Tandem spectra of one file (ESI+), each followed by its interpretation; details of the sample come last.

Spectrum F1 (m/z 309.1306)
{pic 149.011 / 9, pic 167.023 / 6, pic 193.051 / 7, pic 219.060 / 14, pic 234.085 / 100, pic 235.094 / 14 (C11H16NaO4+ loss of C3H6O2), pic 278.118 / 5, pic 309.131 / 46 (C14H22NaO6+ precursor)}
Call: Tentatively COc1cc(CCCO)cc(OC)c1OC(CO)CO (C14H22O6, [M+Na]+). Another ion of the same compound would help confirm this. Elutes at 211 s.

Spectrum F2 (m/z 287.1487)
{pic 105.070 / 5 (C8H9+), pic 107.049 / 26 (C7H7O+), pic 135.078 / 15, pic 145.048 / 5 (C6H9O4+), pic 145.069 / 5, pic 149.061 / 5 (C9H9O2+), pic 154.062 / 9, pic 163.075 / 32, pic 167.071 / 100 (C9H11O3+), pic 168.073 / 10, pic 195.101 / 11 (C11H15O3+ loss of C3H8O3)}
Call: Tentatively COc1cc(CCCO)cc(OC)c1OC(CO)CO (C14H22O6, [M+H]+). Class: Benzene and substituted derivatives. Elutes at 212 s.
Candidates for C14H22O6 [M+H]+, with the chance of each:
COc1cc(CCCO)cc(OC)c1OC(CO)CO, p=0.64
other, p=0.36

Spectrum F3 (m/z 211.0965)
{pic 77.038 / 4 (C6H5+), pic 78.045 / 4, pic 91.053 / 10 (C7H7+), pic 95.050 / 6 (C6H7O+), pic 103.054 / 15 (C8H7+), pic 105.044 / 9, pic 105.070 / 5 (C8H9+), pic 106.041 / 9, pic 121.066 / 21 (C8H9O+ loss of C3H6O3), pic 122.037 / 8, pic 123.043 / 22 (C7H7O2+ loss of C4H8O2), pic 124.049 / 6, pic 133.064 / 5 (C9H9O+ loss of C2H6O3), pic 135.044 / 5 (C8H7O2+ loss of C3H8O2), pic 137.058 / 5, pic 149.059 / 12 (C9H9O2+ loss of C2H6O2), pic 151.040 / 16, pic 152.048 / 7, pic 165.053 / 8 (C9H9O3+ loss of C2H6O), pic 166.062 / 14, pic 167.070 / 100 (C9H11O3+ loss of C2H4O), pic 168.071 / 7, pic 180.078 / 9}
Call: Ion C11H15O4+, likely [M+H]+ of C11H14O4; structure open. Elutes at 226 s.
Candidates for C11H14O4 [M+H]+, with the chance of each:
3-(4-hydroxy-3,5-dimethoxyphenyl)propanal, COc1cc(CCC=O)cc(OC)c1O, p=0.15
other, p=0.85

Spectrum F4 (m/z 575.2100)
{pic 249.112 / 12 (C14H17O4+), pic 250.114 / 2, pic 337.106 / 2 (C18H18NaO5+), pic 363.127 / 2, pic 443.169 / 5, pic 495.164 / 2, pic 560.185 / 2, pic 575.208 / 100 (C27H36NaO12+ precursor)}
Call: [M+Na]+ of C27H36O12; probably Lyoniside, COc1cc(C2c3c(cc(OC)c(O)c3OC)CC(CO)C2COC2OCC(O)C(O)C2O)cc(OC)c1O or a near isomer. Class: Lignan glycosides. Elutes at 227 s.
Candidates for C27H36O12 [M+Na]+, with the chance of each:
Lyoniside, COc1cc(C2c3c(cc(OC)c(O)c3OC)CC(CO)C2COC2OCC(O)C(O)C2O)cc(OC)c1O, p=0.27
COc1cc(C2c3c(cc(OC)c(OC4OCC(O)C(O)C4O)c3OC)CC(CO)C2CO)cc(OC)c1O, p=0.04
COc1cc(C2c3c(cc(OC)c(O)c3OC)CC(CO)C2COC2OC(CO)C(O)C2O)cc(OC)c1O, p=0.03
other, p=0.66

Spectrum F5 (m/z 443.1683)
{pic 159.079 / 6 (C9H12NaO+), pic 167.070 / 3 (C9H11O3+), pic 187.076 / 9 (C12H11O2+), pic 189.089 / 6, pic 203.070 / 4 (C12H11O3+), pic 204.079 / 3, pic 217.085 / 3, pic 219.102 / 5 (C13H15O3+), pic 231.106 / 4, pic 247.065 / 3, pic 249.112 / 60, pic 250.116 / 11, pic 251.120 / 10, pic 262.072 / 4, pic 271.102 / 3, pic 282.040 / 3, pic 296.056 / 4, pic 309.068 / 3, pic 323.083 / 3, pic 327.076 / 3, pic 344.075 / 3, pic 443.168 / 100 (C22H28NaO8+ precursor)}
Call: Best ion formula, uncertain: C22H28NaO8+. Elutes at 228 s.

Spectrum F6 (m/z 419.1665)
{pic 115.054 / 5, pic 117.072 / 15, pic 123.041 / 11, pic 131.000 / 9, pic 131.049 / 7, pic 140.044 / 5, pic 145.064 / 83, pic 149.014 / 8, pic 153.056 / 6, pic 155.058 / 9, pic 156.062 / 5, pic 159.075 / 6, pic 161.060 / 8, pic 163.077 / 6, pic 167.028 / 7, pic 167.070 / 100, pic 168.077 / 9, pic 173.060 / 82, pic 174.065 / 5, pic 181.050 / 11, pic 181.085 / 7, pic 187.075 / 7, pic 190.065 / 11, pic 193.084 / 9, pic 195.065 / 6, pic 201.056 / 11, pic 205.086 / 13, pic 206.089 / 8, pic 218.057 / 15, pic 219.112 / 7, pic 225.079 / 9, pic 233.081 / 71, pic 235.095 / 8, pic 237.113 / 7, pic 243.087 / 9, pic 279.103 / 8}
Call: By mass alone: 140.044 C5H6N3O2+, 115.054 C9H7+. Formula: undetermined. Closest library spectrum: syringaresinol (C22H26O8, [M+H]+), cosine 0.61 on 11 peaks; too weak to name it. Elutes at 243 s.

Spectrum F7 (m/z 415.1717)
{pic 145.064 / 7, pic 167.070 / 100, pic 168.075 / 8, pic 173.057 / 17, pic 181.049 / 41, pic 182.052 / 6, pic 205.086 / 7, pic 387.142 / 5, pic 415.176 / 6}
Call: Candidate ion formulas, none certain: C21H28NaO7+ 0.23. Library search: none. Elutes at 250 s.

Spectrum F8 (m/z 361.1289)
{pic 107.050 / 5 (C7H7O+), pic 123.045 / 5 (C7H7O2+), pic 131.047 / 5, pic 137.060 / 5 (C8H9O2+), pic 163.074 / 4 (C10H11O2+), pic 165.072 / 5, pic 167.070 / 100 (C9H11O3+), pic 168.073 / 8, pic 181.065 / 5 (C13H9O+), pic 183.082 / 8 (C13H11O+), pic 191.072 / 6 (C11H11O3+), pic 194.075 / 4, pic 195.080 / 16 (C14H11O+), pic 211.074 / 10 (C14H11O2+), pic 223.076 / 15 (C15H11O2+), pic 239.071 / 5 (C15H11O3+), pic 240.076 / 8, pic 241.080 / 6, pic 243.102 / 6 (C15H15O3+), pic 251.067 / 12, pic 252.076 / 4, pic 253.085 / 5 (C16H13O3+), pic 255.101 / 16 (C16H15O3+), pic 268.076 / 4, pic 269.080 / 7 (C16H13O4+ loss of C3H8O3), pic 271.096 / 6 (C16H15O4+ loss of C3H6O3), pic 283.096 / 22 (C17H15O4+ loss of C2H6O3), pic 284.101 / 12, pic 289.107 / 6 (C16H17O5+ loss of C3H4O2), pic 299.090 / 6 (C17H15O5+ loss of C2H6O2), pic 314.117 / 7, pic 315.121 / 5 (C18H19O5+ loss of CH2O2)}
Call: Ion C19H21O7+, likely [M+H]+ of C19H20O7; structure open. Elutes at 266 s.
Candidates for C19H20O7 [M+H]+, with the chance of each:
COc1cc(C2Oc3c(OC)cc(C=O)cc3C2CO)cc(OC)c1O, p=0.45
Curlignan, COC(=O)c1cc(OC)c2c(c1)C(CO)C(c1ccc(O)c(OC)c1)O2, p=0.13
COc1cc(C2Oc3c(O)cc(COC(C)=O)cc3C2CO)ccc1O, p=0.03
other, p=0.39

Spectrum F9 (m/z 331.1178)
{pic 105.033 / 20 (C7H5O+), pic 137.059 / 10 (C8H9O2+), pic 149.060 / 100 (C9H9O2+), pic 150.064 / 10, pic 154.064 / 7, pic 175.037 / 5, pic 179.069 / 9 (C10H11O3+), pic 183.079 / 5 (C13H11O+), pic 211.074 / 11 (C14H11O2+), pic 239.074 / 5, pic 255.066 / 10 (C15H11O4+ loss of C3H8O2), pic 256.068 / 7, pic 271.094 / 4 (C16H15O4+ loss of C2H4O2), pic 284.069 / 13, pic 285.080 / 6, pic 298.082 / 10, pic 299.089 / 5, pic 313.104 / 9 (C18H17O5+ loss of H2O)}
Call: Ion C18H19O6+, likely [M+H]+ of C18H18O6; structure open. Elutes at 274 s.

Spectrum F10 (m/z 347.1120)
{pic 167.071 / 5 (C9H11O3+), pic 184.049 / 5, pic 195.030 / 4 (C9H7O5+), pic 197.060 / 5 (C13H9O2+), pic 198.066 / 4, pic 199.074 / 6 (C13H11O2+), pic 212.049 / 7, pic 226.065 / 10, pic 227.072 / 5 (C14H11O3+), pic 229.049 / 26 (C13H9O4+), pic 243.067 / 9, pic 255.062 / 5, pic 257.045 / 13 (C14H9O5+ loss of C4H10O2), pic 259.098 / 25 (C15H15O4+ loss of C3H4O3), pic 260.099 / 4, pic 269.082 / 5 (C16H13O4+ loss of C2H6O3), pic 271.061 / 9 (C15H11O5+ loss of C3H8O2), pic 272.069 / 5, pic 286.081 / 5, pic 287.093 / 7 (C16H15O5+ loss of C2H4O2), pic 289.070 / 22 (C15H13O6+ loss of C3H6O), pic 299.089 / 4 (C17H15O5+ loss of CH4O2), pic 304.095 / 4, pic 315.088 / 14 (C17H15O6+ loss of CH4O), pic 316.096 / 9, pic 319.117 / 100 (C17H19O6+ loss of CO), pic 320.120 / 16}
Call: Best ion formula, uncertain: C18H19O7+. Elutes at 274 s.

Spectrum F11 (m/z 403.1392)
{pic 121.028 / 6 (C7H5O2+), pic 145.066 / 6, pic 160.052 / 20, pic 161.061 / 17, pic 167.068 / 22, pic 171.045 / 6 (C11H7O2+), pic 173.059 / 15 (C11H9O2+), pic 175.075 / 18 (C11H11O2+), pic 179.072 / 6, pic 181.051 / 45 (C9H9O4+), pic 188.049 / 23, pic 189.056 / 23 (C11H9O3+), pic 190.059 / 7, pic 191.066 / 7, pic 193.086 / 8 (C11H13O3+), pic 203.068 / 11, pic 206.058 / 9, pic 207.065 / 6 (C11H11O4+), pic 216.038 / 10, pic 217.052 / 16, pic 221.082 / 20 (C12H13O4+), pic 234.055 / 6, pic 235.073 / 8, pic 249.077 / 100 (C13H13O5+), pic 250.079 / 13, pic 251.070 / 6 (C16H11O3+), pic 291.104 / 8 (C19H15O3+), pic 296.105 / 8, pic 301.058 / 6, pic 307.102 / 8, pic 308.111 / 7, pic 310.075 / 6, pic 342.109 / 8, pic 357.026 / 6, pic 357.134 / 29 (C20H21O6+ loss of CH2O2), pic 383.148 / 9}
Call: Ion C21H23O8+, likely [M+H]+ of C21H22O8; structure open. Elutes at 282 s.

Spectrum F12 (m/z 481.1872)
{pic 137.060 / 100 (C8H9O2+), pic 138.064 / 8, pic 151.041 / 10, pic 161.058 / 6, pic 167.069 / 6 (C9H11O3+), pic 181.050 / 11 (C9H9O4+), pic 215.070 / 6 (C13H11O3+), pic 237.092 / 7 (C16H13O2+), pic 265.085 / 29 (C17H13O3+), pic 266.089 / 6, pic 271.097 / 6 (C16H15O4+), pic 285.111 / 26 (C17H17O4+), pic 286.119 / 5, pic 297.114 / 14 (C18H17O4+), pic 298.113 / 7, pic 406.131 / 5, pic 407.058 / 7}
Call: Best ion formula, uncertain: C27H29O8+. Elutes at 293 s.

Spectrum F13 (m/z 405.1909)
{pic 105.071 / 8 (C8H9+), pic 107.052 / 6, pic 123.043 / 7 (C7H7O2+), pic 131.050 / 9 (C9H7O+), pic 133.061 / 12, pic 135.077 / 5, pic 137.060 / 6 (C8H9O2+), pic 149.061 / 6, pic 151.039 / 8 (C8H7O3+), pic 152.045 / 6, pic 153.055 / 6 (C8H9O3+), pic 161.060 / 10 (C10H9O2+), pic 163.075 / 9 (C10H11O2+), pic 167.071 / 100 (C9H11O3+), pic 168.074 / 15, pic 175.077 / 9, pic 181.025 / 5, pic 181.050 / 56 (C9H9O4+), pic 181.081 / 11, pic 182.054 / 6, pic 193.085 / 12 (C11H13O3+), pic 194.092 / 5, pic 205.046 / 7, pic 207.063 / 6, pic 251.091 / 12 (C13H15O5+), pic 299.085 / 5}
Call: Ion C22H29O7+, likely [M+H]+ of C22H28O7; structure open. Elutes at 300 s.
Candidates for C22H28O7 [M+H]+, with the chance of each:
COc1cc(CCC(=O)CC(O)CCc2cc(OC)c(O)c(OC)c2)ccc1O, p=0.15
COc1cc(CCC2CC(O)CC(c3cc(OC)c(O)c(OC)c3)O2)ccc1O, p=0.04
other, p=0.81

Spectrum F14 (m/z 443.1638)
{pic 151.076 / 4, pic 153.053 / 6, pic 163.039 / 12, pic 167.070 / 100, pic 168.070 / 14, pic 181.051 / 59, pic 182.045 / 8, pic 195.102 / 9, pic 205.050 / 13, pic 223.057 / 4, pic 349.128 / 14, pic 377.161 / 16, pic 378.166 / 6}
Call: Candidate ion formulas, none certain: C23H27N2O5S+ 0.24. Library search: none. Elutes at 301 s.

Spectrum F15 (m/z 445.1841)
{pic 167.071 / 12 (C9H11O3+), pic 168.074 / 4, pic 169.078 / 2, pic 181.050 / 5 (C9H9O4+), pic 182.053 / 5, pic 205.047 / 32 (C9H10NaO4+), pic 206.050 / 3, pic 219.064 / 2, pic 223.059 / 4, pic 233.078 / 3 (C11H14NaO4+), pic 234.088 / 4, pic 249.111 / 4, pic 445.184 / 100 (C22H30NaO8+ precursor)}
Call: Ion C22H30NaO8+, likely [M+Na]+ of C22H30O8; structure open. Elutes at 302 s.

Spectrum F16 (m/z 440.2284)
{pic 163.039 / 11 (C9H7O3+), pic 167.070 / 100 (C9H11O3+), pic 168.073 / 9, pic 181.050 / 77 (C9H9O4+), pic 182.054 / 8, pic 195.066 / 6 (C10H11O4+), pic 195.102 / 16 (C11H15O3+), pic 349.130 / 11, pic 377.159 / 19 (C20H25O7+ loss of C2H9NO), pic 378.164 / 5}
Call: Ion C22H34NO8+, likely [M+NH4]+ of C22H30O8; structure open. Another ion of the same compound would help confirm this. Elutes at 302 s.

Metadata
Source given for the study: food fermentation metagenome
Mass spectrometer: maXis
Preparation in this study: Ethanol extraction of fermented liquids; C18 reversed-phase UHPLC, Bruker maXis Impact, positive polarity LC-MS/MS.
Food ontology: grain/grass
Setting: beverage
Material: Whiskey
Method: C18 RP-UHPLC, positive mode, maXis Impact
Extract: ethanol
Data set: GFOP - Food - Plate3 fermentedLQ
MassIVE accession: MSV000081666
